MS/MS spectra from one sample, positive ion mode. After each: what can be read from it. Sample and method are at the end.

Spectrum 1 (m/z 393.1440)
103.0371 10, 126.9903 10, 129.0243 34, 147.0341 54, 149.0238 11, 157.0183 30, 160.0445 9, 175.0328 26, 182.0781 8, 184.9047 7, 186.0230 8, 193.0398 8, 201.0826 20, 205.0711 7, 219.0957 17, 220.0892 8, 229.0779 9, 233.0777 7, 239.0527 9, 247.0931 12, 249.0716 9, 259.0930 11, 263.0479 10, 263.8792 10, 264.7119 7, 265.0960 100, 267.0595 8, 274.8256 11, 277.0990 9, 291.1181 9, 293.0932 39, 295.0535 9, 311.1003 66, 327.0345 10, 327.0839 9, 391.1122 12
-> Best ion formula, uncertain: C20H22N2NaO5+. (p = 0.57). Eluted at 96 s.
Peaks: 149.0238: C8H5O3+; 175.0328: C3H8N2NaO5+; 265.0960: C14H14N2NaO2+; 277.0990: C17H13N2O2+; 293.0932: C17H13N2O3+; 311.1003: C15H16N2NaO4+ loss of C5H6O

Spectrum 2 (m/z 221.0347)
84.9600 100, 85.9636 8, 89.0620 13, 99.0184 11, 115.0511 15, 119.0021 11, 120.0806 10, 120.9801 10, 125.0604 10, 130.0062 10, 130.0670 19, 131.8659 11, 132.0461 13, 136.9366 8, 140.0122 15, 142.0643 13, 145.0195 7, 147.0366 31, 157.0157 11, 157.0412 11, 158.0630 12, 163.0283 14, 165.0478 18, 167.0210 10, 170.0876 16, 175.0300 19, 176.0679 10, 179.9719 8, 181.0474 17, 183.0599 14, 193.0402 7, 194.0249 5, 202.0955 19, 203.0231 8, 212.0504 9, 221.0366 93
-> Losses from the precursor: CH2O2 to 175.0300. Eluted at 98 s.

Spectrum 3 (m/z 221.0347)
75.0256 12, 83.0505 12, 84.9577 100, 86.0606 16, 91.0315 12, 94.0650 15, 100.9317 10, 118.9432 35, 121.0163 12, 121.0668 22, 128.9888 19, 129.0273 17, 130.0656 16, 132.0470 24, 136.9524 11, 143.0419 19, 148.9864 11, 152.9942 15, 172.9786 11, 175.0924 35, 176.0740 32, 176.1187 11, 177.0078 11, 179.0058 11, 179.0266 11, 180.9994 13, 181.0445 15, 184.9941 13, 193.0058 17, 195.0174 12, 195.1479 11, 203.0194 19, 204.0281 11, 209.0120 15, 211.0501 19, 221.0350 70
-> By mass alone: 86.0606 C4H8NO+. Eluted at 91 s.

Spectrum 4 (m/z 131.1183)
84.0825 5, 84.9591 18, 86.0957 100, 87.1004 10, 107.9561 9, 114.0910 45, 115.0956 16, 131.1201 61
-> Losses from the precursor: NH3 to 114.0910, CH3NO to 86.0957. Eluted at 100 s.

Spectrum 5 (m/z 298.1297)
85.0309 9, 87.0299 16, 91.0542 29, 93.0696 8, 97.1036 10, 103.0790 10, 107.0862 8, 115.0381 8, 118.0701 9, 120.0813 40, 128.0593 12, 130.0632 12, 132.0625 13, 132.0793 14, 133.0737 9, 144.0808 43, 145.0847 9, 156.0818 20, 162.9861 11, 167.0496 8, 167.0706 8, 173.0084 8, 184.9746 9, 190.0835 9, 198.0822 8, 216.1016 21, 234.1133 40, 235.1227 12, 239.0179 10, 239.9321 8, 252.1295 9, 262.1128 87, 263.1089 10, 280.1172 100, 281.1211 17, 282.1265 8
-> The ion is C14H20NO6+. Eluted at 93 s.

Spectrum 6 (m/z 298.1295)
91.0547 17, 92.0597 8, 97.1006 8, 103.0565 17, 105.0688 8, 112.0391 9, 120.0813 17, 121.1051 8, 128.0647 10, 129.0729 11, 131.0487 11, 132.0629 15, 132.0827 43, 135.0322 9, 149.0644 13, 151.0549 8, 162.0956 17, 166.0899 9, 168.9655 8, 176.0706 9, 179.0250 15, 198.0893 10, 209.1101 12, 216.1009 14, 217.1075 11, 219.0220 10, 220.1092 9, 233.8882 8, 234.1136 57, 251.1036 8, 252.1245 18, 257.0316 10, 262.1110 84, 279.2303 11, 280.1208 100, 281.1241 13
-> The ion is C14H20NO6+. Eluted at 94 s.

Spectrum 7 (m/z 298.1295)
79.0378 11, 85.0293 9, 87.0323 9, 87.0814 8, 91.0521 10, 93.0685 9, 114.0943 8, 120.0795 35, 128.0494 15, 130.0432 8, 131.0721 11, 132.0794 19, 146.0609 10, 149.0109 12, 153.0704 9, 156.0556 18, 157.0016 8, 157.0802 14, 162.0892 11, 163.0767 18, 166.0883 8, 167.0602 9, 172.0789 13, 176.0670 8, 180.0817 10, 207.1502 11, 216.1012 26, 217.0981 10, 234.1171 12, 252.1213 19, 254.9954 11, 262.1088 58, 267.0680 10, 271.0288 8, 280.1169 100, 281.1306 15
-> Best ion formula, uncertain: C14H20NO6+. Eluted at 92 s.

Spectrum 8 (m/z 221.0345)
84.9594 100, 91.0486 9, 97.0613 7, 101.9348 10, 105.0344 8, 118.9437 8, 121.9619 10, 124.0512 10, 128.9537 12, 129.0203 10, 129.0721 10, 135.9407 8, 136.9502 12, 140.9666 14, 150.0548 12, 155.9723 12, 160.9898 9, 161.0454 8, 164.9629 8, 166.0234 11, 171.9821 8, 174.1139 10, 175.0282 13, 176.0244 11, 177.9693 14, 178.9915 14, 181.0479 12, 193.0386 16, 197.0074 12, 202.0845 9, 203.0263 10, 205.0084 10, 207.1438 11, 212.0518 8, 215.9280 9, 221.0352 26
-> Losses from the precursor: CO to 193.0386, CH2O2 to 175.0282. Eluted at 102 s.

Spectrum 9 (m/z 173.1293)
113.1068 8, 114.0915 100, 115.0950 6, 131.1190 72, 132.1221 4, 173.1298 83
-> Likely N-(4-acetamidobutyl)acetamide, CC(=O)NCCCCNC(C)=O (C8H16N2O2, [M+H]+). (p = 0.77). Eluted at 100 s.
Peaks: 113.1068: C6H13N2+ loss of C2H4O2; 114.0915: C6H12NO+ (piece *CCCCNC(C)=O); 131.1190: C6H15N2O+ loss of C2H2O; 173.1298: C8H17N2O2+ (precursor)
Chance of each structure for C8H16N2O2 [M+H]+: N-(4-acetamidobutyl)acetamide, CC(=O)NCCCCNC(C)=O (77%); other (23%)

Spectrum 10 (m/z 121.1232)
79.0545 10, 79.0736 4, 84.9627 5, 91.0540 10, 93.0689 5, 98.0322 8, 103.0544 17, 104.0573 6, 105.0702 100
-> Best ion formula, uncertain: C6H17O2+. This ion alone may not settle the call. Much of the strong signal is not assigned to this ion. Eluted at 93 s.

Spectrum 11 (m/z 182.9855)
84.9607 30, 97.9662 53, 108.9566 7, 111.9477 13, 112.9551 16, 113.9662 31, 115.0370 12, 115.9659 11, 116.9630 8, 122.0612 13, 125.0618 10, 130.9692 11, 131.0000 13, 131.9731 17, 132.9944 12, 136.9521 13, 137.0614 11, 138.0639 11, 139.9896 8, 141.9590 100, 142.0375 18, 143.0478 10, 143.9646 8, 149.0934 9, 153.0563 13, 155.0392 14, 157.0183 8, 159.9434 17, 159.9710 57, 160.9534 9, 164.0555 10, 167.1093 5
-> Likely inorganic or metal-containing ion. A better scan would help confirm this. (p = 0.78). Eluted at 90 s.

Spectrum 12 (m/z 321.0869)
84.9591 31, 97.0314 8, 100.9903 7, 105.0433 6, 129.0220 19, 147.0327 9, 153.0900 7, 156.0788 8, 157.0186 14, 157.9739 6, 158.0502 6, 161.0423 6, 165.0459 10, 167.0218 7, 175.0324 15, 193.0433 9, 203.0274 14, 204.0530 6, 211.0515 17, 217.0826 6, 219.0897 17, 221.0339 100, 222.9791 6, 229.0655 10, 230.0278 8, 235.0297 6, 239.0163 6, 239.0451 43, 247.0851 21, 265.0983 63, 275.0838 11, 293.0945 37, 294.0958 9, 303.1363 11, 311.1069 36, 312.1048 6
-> Not annotated. Eluted at 96 s.

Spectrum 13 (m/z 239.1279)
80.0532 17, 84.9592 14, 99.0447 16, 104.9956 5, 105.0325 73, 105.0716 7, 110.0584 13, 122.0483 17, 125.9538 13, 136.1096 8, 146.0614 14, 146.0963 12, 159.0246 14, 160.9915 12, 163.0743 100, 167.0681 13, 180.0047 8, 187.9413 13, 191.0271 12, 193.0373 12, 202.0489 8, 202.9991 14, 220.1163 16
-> Best ion formula, uncertain: C13H19O4+. A better scan would help confirm this. Eluted at 91 s.

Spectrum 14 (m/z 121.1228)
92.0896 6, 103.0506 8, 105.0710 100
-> Best ion formula, uncertain: C6H17O2+. This ion alone may not settle the call. Much of the strong signal is not assigned to this ion. Eluted at 94 s.

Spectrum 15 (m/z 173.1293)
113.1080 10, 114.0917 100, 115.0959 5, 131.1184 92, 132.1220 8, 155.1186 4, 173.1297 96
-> Likely N-(4-acetamidobutyl)acetamide, CC(=O)NCCCCNC(C)=O (C8H16N2O2, [M+H]+). (p = 0.77). Eluted at 99 s.
Peaks: 113.1080: C6H13N2+ loss of C2H4O2; 114.0917: C6H12NO+ (piece *CCCCNC(C)=O); 131.1184: C6H15N2O+ loss of C2H2O; 155.1186: C8H15N2O+ loss of H2O; 173.1297: C8H17N2O2+ (precursor)
Chance of each structure for C8H16N2O2 [M+H]+: N-(4-acetamidobutyl)acetamide, CC(=O)NCCCCNC(C)=O (77%); other (23%)

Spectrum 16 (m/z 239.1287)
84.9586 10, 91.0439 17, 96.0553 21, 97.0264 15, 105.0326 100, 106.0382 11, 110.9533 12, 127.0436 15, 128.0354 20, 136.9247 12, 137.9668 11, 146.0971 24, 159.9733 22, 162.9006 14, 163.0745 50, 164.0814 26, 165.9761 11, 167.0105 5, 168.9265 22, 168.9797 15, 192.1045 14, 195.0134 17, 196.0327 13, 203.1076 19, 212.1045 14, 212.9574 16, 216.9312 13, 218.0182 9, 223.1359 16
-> The ion is C13H19O4+. A better scan would help confirm this. Much of the strong signal is not assigned to this ion. Eluted at 89 s.

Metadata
Sample origin: Homo sapiens
Instrument: maXis
Study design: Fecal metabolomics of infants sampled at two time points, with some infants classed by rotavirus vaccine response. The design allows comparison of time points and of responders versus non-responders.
Clinical group: rotavirus vaccine non-responder
Extract: ethanol extraction
Recent antibiotic use: <1 week
Material: stool
Title: CMI - UVA Fecal Metabolomics 10.11.2018
Keywords: CMI, GNPS, Fecal, Metabolomics
Repository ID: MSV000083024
